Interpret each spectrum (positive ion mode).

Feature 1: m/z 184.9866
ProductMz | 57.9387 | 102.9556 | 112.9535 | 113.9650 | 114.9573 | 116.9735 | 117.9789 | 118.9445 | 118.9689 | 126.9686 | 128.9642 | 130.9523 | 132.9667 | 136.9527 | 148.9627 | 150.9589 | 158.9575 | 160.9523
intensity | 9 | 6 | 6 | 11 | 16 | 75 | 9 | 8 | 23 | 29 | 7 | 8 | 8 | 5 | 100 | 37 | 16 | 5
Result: Reads as inorganic or metal-containing ion. RT = 734 s

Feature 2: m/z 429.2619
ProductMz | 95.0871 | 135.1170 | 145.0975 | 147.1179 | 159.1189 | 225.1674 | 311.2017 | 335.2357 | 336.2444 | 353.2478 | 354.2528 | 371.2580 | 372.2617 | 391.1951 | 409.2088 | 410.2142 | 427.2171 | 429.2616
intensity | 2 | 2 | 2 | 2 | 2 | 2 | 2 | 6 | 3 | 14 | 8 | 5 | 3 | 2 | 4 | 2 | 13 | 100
ann | C7H11+ | - | - | C11H15+ | C12H15+ | C17H21+ | - | - | - | - | - | - | - | - | - | - | - | C24H38NaO5+ (precursor)
Result: [M+Na]+ of C24H38O5; best candidate, uncertain: 7-Ketodeoxycholic acid, CC(CCC(=O)O)C1CCC2C3C(=O)CC4CC(O)CCC4(C)C3CC(O)C12C. Likely class: Steroids and steroid derivatives. RT = 293 s.
Chance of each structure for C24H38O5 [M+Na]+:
7-Ketodeoxycholic acid, CC(CCC(=O)O)C1CCC2C3C(=O)CC4CC(O)CCC4(C)C3CC(O)C12C 54%
CC(CCC(=O)O)C1CCC2C3C(=O)C(O)C4CC(O)CCC4(C)C3CCC12C 7%
CC(CCC(=O)O)C1CCC2C3C(=O)CC4CC(O)CCC4(C)C3C(O)CC12C 6%
something else 33%

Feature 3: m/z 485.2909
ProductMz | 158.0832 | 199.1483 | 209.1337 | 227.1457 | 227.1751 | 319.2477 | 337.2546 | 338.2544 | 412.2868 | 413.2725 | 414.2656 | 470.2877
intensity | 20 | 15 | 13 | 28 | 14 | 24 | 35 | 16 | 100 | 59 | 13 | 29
ann | - | - | C16H17+ | C16H19O+ | - | C17H35O5+ | - | - | - | - | - | -
Result: Ion formula probably C27H42NaO6+. Another ion of the same compound would help confirm this. RT = 288 s

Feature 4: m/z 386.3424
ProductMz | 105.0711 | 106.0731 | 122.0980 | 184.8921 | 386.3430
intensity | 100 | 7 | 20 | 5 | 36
ann | C8H9+ | - | C8H12N+ | - | C26H44NO+ (precursor)
Result: A weak lead: FA 18:1 amide of phenethylamine, C26H43NO, [M+H]+. RT = 538 s

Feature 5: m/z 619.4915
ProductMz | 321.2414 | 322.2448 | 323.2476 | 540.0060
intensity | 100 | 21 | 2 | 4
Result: Ion formula probably C36H68NaO6+. RT = 440 s

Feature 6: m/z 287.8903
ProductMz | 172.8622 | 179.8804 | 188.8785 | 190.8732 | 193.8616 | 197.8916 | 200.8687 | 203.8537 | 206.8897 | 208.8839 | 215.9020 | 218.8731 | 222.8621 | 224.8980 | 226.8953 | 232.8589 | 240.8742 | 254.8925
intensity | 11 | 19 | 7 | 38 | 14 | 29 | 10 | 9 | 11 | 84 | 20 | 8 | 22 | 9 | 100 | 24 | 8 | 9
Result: Reads as inorganic or metal-containing ion. RT = 742 s

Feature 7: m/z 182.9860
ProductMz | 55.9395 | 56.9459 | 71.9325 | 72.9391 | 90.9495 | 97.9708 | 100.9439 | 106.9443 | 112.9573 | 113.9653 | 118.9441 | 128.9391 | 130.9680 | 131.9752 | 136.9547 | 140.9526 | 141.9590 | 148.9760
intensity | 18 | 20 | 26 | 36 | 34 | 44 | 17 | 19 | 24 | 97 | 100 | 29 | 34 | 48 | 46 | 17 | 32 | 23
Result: Reads as inorganic or metal-containing ion. RT = 744 s

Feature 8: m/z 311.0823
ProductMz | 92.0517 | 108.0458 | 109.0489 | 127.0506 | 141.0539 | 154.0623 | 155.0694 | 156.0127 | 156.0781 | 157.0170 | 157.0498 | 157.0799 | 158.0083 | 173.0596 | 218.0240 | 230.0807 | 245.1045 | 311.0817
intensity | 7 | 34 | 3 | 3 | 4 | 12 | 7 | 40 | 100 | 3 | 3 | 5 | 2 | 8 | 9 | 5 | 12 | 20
ann | C6H6N+ | C6H6NO+ | - | - | - | C6H8N3O2+ | - | C6H6NO2S+ | C6H10N3O2+ | - | - | - | - | - | C6H8N3O4S+ | - | C12H13N4O2+ | C12H15N4O4S+ (precursor)
Result: [M+H]+ of C12H14N4O4S, probably Sulfadimethoxine, COc1cc(NS(=O)(=O)c2ccc(N)cc2)nc(OC)n1. Likely class: Benzene and substituted derivatives. RT = 230 s.
Chance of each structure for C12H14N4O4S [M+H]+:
Sulfadimethoxine, COc1cc(NS(=O)(=O)c2ccc(N)cc2)nc(OC)n1 79%
sulphamoprine, COc1cc(OC)nc(NS(=O)(=O)c2ccc(N)cc2)n1 9%
Sulfadoxine, COc1ncnc(NS(=O)(=O)c2ccc(N)cc2)c1OC 5%
something else 7%

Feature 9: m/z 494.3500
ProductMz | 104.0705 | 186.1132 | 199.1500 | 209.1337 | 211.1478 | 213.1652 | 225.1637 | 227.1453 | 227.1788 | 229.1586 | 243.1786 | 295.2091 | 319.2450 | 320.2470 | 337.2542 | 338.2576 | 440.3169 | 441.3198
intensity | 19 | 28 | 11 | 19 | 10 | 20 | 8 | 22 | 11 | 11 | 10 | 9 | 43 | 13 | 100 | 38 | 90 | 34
ann | C4H10NO2+ | C9H16NO3+ | C15H19+ | C16H17+ | C16H19+ | C16H21+ | C17H21+ | C16H19O+ | C17H23+ | C16H21O+ | - | - | - | - | - | - | C28H42NO3+ | -
Result: Ion formula C28H48NO6+; adduct and structure open. Likely class: Steroids and steroid derivatives. RT = 302 s

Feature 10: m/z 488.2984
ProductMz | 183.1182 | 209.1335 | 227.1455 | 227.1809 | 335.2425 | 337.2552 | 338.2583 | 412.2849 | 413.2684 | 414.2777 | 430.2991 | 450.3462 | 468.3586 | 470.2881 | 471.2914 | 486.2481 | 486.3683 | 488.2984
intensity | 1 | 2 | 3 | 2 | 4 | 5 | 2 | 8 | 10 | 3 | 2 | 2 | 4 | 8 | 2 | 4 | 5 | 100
ann | C14H15+ | - | C16H19O+ | - | - | - | - | - | C24H38NaO4+ | - | - | - | - | C26H41NNaO5+ | - | - | - | C26H43NNaO6+ (precursor)
Result: [M+Na]+ of C26H43NO6; a weak lead is glycocholic acid, CC(CCC(=O)NCC(=O)O)C1CCC2C3C(O)CC4CC(O)CCC4(C)C3CC(O)C12C or something close to it. Likely class: Steroids and steroid derivatives. RT = 287 s.
Chance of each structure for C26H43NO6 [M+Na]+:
glycocholic acid, CC(CCC(=O)NCC(=O)O)C1CCC2C3C(O)CC4CC(O)CCC4(C)C3CC(O)C12C 7%
CNC(=O)OC1CCC2(C)C(C1)CC(O)C1C2CC(O)C2(C)C(C(C)CCC(=O)O)CCC12 5%
something else 88%

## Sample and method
Species: Homo sapiens
Mass spectrometer: impact
Material: feces
Treatment: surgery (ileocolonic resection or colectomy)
Clinical group: Crohn's disease
Study: SEED Grants - IBD Fecal
Repository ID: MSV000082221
